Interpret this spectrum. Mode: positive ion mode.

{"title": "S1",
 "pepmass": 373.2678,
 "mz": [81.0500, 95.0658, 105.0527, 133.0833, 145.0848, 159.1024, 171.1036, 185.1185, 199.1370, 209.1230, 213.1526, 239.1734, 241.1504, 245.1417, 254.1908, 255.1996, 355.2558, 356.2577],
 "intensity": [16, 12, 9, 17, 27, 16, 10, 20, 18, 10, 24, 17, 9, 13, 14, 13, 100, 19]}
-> Neutral losses: H2O to 355.2558. By mass alone: 159.1024 C8H15O3+. No formula scored well. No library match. RT 4.5 min.

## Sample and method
Mass spectrometer: maXis
Extract: methanol
Medium: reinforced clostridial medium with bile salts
Run type: medium control
Method: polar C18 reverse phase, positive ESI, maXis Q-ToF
Strain: Porphyromonas sp. KLE1280
Time: 72 h anaerobic incubation
Title: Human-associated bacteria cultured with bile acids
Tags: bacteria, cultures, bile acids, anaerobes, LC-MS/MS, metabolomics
